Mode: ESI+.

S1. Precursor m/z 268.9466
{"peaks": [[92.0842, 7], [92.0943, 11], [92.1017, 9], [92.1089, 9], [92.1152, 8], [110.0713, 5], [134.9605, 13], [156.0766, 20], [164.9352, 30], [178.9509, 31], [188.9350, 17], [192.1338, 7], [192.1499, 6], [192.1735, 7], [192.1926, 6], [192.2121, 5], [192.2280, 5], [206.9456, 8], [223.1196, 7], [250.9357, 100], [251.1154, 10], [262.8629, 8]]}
Losses from the precursor: H2O to 250.9357. Elutes at 1.1 min.

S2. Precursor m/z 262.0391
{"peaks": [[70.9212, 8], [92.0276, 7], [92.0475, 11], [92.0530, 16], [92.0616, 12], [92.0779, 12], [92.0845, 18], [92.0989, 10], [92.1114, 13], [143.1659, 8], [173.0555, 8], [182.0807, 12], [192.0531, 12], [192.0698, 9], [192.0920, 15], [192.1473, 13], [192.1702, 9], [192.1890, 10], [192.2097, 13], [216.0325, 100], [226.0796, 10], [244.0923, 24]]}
Losses from the precursor: CH2O2 to 216.0325. Elutes at 1.1 min.

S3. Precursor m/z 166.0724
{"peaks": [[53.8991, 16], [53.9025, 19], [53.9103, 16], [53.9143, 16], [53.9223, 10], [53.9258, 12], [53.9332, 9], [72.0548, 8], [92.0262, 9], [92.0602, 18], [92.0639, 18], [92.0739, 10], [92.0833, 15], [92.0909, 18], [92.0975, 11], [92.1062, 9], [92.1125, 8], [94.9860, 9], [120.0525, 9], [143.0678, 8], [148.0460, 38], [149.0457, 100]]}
Likely formula C6H7N5O ([M+H]+, ion C6H8N5O+). Some main peaks are unassigned, so the spectrum may be mixed. Elutes at 1.3 min.

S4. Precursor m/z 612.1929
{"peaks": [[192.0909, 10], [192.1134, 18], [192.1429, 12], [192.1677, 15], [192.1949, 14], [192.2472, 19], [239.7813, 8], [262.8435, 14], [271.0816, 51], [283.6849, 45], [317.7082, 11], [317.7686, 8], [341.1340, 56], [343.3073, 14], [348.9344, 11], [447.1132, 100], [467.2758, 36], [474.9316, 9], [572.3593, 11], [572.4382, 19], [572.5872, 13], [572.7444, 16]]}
Best ion formula, uncertain: C27H34NO15+. This scan alone may not settle the call. Some main peaks are unassigned, so the spectrum may be mixed. Elutes at 2.1 min.

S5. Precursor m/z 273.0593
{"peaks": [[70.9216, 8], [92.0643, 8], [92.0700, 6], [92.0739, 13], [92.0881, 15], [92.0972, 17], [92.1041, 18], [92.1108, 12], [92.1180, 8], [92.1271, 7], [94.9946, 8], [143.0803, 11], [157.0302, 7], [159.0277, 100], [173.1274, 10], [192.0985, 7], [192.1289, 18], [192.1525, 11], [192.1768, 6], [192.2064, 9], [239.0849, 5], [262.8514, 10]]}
Ion formula C10H10N4NaO4+; adduct and structure open. Another ion of the same compound would help confirm this. Some main peaks are unassigned, so the spectrum may be mixed. Elutes at 2.4 min.

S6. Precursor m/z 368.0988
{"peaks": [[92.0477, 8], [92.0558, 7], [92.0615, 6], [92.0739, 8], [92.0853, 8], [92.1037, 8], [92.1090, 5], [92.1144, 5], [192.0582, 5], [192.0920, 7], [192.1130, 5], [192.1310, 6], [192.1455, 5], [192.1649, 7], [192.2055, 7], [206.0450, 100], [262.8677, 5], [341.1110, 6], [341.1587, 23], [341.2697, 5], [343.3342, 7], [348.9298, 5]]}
Best ion formula, uncertain: C16H18NO9+. This scan alone may not settle the call. (p = 0.62). Elutes at 2.8 min.
Possible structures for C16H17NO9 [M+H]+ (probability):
- Zeanoside B, O=C(O)c1cc(=O)[nH]c2c(OC3OC(CO)C(O)C(O)C3O)cccc12 (0.07)
- Xanthurenate-8-O-glucoside, O=C(O)c1cc(O)c2cccc(OC3OC(CO)C(O)C(O)C3O)c2n1 (0.05)
- other (0.88)
Peaks:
- 206.0450 C10H8NO4+ loss of C6H10O5

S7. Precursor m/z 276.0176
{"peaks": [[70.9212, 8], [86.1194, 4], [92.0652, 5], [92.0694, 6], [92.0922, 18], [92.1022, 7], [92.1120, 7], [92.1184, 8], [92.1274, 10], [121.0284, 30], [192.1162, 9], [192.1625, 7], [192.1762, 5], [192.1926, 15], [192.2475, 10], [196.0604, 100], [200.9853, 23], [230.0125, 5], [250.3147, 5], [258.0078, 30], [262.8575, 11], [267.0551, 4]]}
Best ion formula, uncertain: C9H10NO7S+. (p = 0.58). Elutes at 3.4 min.
Possible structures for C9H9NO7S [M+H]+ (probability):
- 4-Hydroxyhippuric acid sulfate, O=C(O)CNC(=O)c1cccc(OS(=O)(=O)O)c1 (0.17)
- other (0.83)
Peaks:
- 121.0284 C7H5O2+ loss of C2H5NO5S
- 196.0604 C9H10NO4+ loss of SO3
- 200.9853 C7H5O5S+ loss of C2H5NO2

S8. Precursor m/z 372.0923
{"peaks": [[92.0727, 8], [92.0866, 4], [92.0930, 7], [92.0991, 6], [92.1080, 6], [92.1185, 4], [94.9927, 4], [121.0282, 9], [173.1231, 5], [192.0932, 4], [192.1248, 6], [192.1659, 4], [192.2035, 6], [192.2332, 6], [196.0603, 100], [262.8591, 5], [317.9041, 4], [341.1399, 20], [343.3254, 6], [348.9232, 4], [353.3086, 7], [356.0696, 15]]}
Best ion formula, uncertain: C15H18NO10+. (p = 0.58). Elutes at 3.9 min.
Peaks:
- 121.0282 C7H5O2+
- 196.0603 C9H10NO4+ loss of C6H8O6

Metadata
Organism: Homo sapiens
Mass spectrometer: LTQ Orbitrap
Study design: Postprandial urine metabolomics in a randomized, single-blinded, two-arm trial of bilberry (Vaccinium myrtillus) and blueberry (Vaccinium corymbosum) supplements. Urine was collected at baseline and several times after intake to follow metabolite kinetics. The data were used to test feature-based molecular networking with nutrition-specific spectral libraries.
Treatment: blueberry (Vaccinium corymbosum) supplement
Time: 30 min
Method: positive ionization, DDA, LTQ Orbitrap
Material: urine
Dataset: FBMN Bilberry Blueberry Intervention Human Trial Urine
